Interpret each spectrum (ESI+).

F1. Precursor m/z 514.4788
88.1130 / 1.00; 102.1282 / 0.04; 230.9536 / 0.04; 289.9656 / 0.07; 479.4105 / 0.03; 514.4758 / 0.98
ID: Formula candidates: C31H64NO4+ (65% of fragment height). Small ions: 88.1130 C5H14N+. RT 14.9 min.

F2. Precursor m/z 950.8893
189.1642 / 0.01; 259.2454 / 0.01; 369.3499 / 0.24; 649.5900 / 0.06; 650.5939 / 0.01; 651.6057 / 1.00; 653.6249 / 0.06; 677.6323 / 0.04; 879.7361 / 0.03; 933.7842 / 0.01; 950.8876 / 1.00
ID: Best ion formula, uncertain: C63H116NO4+. Estimated probability 0.53. RT 11.9 min.
Candidates for C63H112O4 [M+NH4]+, with the chance of each: CCCCCCCCC=CCCCCCCCC(=O)OC(CCCCCC)CCCCCCCCCCC(=O)OC1CCC2(C)C(=CCC3C2CCC2(C)C(C(C)CCCC(C)C)CCC32)C1 (in silico): 11% | something else: 89%
Peak assignments: 950.8876 C63H116NO4+ (precursor) | 653.6249 C45H81O2+ | 651.6057 C45H79O2+ | 649.5900 C45H77O2+ | 369.3499 C27H45+

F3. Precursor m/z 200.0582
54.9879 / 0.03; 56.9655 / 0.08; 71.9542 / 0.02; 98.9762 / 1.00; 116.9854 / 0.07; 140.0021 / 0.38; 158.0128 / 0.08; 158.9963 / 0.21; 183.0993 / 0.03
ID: Reads as calcium adduct ion (CaC7H14NO3+). Estimated probability 0.58. RT 11.2 min.

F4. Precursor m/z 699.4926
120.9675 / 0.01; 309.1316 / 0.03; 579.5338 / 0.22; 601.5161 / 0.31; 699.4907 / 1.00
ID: C37H73NaO8P+; most likely C37H73O8P as [M+Na]+. No structure assigned. Likely class: Glycerophospholipids. A better scan would help confirm this. Estimated probability 0.86. RT 13.4 min.
Peak assignments: 699.4907 C37H73NaO8P+ (precursor) | 601.5161 C37H70NaO4+ (loss of H3PO4) | 579.5338 C35H72NaO4+

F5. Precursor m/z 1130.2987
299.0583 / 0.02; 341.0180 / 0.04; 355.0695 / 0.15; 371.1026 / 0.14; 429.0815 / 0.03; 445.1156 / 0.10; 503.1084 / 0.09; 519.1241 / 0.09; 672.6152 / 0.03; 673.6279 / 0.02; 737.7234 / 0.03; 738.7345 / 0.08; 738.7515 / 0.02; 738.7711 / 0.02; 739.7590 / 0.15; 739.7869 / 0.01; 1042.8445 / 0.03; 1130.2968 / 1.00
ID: Likely siloxane background ion. A better scan would help confirm this. Estimated probability 0.93. RT 9.0 min.

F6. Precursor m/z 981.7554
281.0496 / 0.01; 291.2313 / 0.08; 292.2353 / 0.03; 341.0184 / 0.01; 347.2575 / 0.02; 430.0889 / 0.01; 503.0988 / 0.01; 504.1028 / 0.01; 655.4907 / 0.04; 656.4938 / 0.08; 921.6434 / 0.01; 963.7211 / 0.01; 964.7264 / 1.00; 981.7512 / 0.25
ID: Best ion formula, uncertain: C63H101N2O6+. Another ion of the same compound would help confirm this. RT 9.7 min.

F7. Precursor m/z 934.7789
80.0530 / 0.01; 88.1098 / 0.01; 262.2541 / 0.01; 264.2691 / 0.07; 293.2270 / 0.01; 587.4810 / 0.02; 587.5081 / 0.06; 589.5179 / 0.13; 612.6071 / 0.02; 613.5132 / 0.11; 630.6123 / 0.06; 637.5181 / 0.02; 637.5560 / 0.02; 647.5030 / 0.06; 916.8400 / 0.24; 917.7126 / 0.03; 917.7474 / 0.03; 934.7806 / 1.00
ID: The ion is C60H104NO6+. A better scan would help confirm this. RT 10.3 min.

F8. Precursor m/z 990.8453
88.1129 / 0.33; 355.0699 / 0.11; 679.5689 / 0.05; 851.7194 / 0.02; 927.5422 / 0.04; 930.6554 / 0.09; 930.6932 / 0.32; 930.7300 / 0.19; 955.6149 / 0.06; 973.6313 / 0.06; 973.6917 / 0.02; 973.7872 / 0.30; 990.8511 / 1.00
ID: Best ion formula, uncertain: C64H112NO6+. RT 10.2 min.

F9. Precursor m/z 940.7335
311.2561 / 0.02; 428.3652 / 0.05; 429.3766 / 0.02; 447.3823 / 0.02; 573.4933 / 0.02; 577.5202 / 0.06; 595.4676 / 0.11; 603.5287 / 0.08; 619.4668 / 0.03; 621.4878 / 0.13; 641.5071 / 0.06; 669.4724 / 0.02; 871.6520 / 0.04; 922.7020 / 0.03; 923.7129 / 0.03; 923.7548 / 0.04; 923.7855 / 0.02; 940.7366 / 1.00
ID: The ion is C61H98NO6+. A better scan would help confirm this. RT 9.7 min.

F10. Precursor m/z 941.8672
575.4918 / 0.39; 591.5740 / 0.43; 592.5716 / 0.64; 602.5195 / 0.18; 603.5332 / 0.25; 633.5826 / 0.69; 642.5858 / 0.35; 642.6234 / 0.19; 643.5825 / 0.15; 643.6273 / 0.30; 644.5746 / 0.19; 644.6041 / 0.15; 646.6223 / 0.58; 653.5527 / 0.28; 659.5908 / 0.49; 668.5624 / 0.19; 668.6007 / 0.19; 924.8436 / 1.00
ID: Best ion formula, uncertain: C61H114NO5+. The selected precursor is its M+1 isotope peak. Estimated probability 0.72. RT 11.2 min.

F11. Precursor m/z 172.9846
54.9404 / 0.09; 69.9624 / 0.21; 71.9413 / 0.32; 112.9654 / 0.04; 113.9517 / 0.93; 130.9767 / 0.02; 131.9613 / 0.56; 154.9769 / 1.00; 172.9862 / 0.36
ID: Likely inorganic or metal-containing ion. Estimated probability 0.80. RT 15.7 min.

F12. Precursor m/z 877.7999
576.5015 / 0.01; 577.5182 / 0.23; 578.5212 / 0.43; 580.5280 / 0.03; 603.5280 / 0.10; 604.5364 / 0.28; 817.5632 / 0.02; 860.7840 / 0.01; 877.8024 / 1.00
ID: Best ion formula, uncertain: C55H106NO6+. The selected precursor is its M+1 isotope peak. RT 14.0 min.

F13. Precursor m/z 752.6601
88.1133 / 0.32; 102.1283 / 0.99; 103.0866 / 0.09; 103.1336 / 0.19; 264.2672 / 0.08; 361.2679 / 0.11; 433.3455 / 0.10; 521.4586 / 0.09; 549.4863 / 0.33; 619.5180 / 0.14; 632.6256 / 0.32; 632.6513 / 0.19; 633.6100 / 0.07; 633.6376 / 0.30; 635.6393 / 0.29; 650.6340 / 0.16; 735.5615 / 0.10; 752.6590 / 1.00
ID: Small ions: 103.0866 C4H11N2O+, 102.1283 C6H16N+. RT 8.9 min.

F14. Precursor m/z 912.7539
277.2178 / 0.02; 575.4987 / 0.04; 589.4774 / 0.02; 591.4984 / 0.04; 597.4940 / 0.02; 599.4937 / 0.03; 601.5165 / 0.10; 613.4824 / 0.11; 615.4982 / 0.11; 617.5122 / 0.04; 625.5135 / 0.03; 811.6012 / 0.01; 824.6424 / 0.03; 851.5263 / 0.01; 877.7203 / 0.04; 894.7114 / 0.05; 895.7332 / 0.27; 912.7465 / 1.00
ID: Losses from the precursor: NH3 to 895.7332, H2O + NH3 to 877.7203. RT 9.2 min.

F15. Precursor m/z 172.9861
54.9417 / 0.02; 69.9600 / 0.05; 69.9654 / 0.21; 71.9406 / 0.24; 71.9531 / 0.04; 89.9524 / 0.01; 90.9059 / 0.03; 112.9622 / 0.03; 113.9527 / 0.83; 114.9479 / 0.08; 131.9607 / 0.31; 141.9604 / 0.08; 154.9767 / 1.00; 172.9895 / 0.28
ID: Likely inorganic or metal-containing ion. Estimated probability 0.80. RT 15.3 min.

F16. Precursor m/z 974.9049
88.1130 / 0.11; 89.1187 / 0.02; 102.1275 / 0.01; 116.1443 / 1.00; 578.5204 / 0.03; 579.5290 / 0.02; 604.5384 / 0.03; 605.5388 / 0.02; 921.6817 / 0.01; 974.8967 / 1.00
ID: Small ions: 116.1443 C7H18N+, 88.1130 C5H14N+. RT 10.6 min.

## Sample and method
Organism or sample type: Homo sapiens
Material: plasma
Time: visit 4
Clinical group: metabolic syndrome
Title: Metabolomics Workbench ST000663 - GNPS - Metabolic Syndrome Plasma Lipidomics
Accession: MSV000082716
